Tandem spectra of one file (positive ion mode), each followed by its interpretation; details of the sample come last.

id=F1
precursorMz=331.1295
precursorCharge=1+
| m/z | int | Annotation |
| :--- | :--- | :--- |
| 139.0844 | 28 | C5H12N2NaO+ |
| 196.0947 | 8 | C8H15NNaO3+ |
| 267.1320 | 100 | C11H20N2NaO4+ |
| 331.1303 | 98 | precursor |
ID: Ion C12H24N2NaO5S+, likely [M+Na]+ of C12H24N2O5S; structure open. Elutes at 87 s.
Chance of each structure for C12H24N2O5S [M+Na]+: C[S+]([O-])CCNC(=O)CCNC(=O)C(O)C(C)(C)CO (in silico), p=0.14 | something else, p=0.86

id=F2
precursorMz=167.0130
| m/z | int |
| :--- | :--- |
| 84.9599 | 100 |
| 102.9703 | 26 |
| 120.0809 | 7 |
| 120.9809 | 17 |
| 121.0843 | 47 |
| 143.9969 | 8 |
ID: Likely inorganic or metal-containing ion. This scan alone may not settle the call. Elutes at 89 s.

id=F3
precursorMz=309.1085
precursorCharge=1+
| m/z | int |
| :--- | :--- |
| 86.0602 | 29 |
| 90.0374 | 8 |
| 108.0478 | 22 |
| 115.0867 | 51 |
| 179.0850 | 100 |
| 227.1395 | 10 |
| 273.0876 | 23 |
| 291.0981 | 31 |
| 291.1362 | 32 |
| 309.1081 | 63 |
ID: Ion formula C14H17N2O6+; adduct and structure open. This scan alone may not settle the call. Elutes at 90 s.

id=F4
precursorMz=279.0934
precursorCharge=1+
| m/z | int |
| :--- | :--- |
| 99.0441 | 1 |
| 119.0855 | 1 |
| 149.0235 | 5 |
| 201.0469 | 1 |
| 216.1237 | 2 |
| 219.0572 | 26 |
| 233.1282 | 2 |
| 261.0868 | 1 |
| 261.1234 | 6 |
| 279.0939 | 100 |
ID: Tentative composition C18H16OP+. Elutes at 84 s.

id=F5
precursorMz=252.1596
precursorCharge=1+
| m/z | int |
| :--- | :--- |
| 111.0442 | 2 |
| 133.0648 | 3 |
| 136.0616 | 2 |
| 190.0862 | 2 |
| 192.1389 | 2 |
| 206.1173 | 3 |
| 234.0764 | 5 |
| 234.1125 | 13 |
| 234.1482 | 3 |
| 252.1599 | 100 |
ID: Tentative composition C14H22NO3+. Elutes at 83 s.

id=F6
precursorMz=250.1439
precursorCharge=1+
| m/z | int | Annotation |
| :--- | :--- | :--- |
| 98.0601 | 2 | C5H8NO+ |
| 140.0707 | 2 | C7H10NO2+ |
| 141.0546 | 2 | C7H9O3+ |
| 190.1227 | 2 | C12H16NO+ |
| 204.1029 | 3 | C12H14NO2+ |
| 204.1392 | 2 | C13H18NO+ |
| 232.0604 | 2 |  |
| 232.0962 | 8 |  |
| 232.1329 | 5 | C14H18NO2+ |
| 250.1445 | 100 | precursor |
ID: Ion formula C14H20NO3+; adduct and structure open. Elutes at 83 s.

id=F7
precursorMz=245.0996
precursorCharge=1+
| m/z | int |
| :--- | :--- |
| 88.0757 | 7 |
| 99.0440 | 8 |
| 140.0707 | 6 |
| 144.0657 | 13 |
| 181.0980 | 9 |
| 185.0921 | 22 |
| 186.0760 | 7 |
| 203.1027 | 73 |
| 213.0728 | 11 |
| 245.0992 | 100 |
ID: Tentative composition C9H18NaO6+. This scan alone may not settle the call. Elutes at 85 s.

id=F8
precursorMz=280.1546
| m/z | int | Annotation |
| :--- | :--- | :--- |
| 192.1010 | 1 |  |
| 194.1176 | 2 | C11H16NO2+ |
| 219.0574 | 2 |  |
| 220.0602 | 3 |  |
| 220.1338 | 2 | C13H18NO2+ |
| 234.1494 | 2 | C14H20NO2+ |
| 262.0727 | 1 |  |
| 262.1080 | 2 |  |
| 262.1458 | 2 |  |
| 280.1553 | 100 | precursor |
ID: Tentative composition C15H22NO4+. Elutes at 87 s.

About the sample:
Source given for the study: environmental samples
Instrument: Q Exactive
Extract: solid phase extraction (PPL), methanol
Method: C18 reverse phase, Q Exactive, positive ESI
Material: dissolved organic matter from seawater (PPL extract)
Dataset: Lab ETNP 2017 and 2018
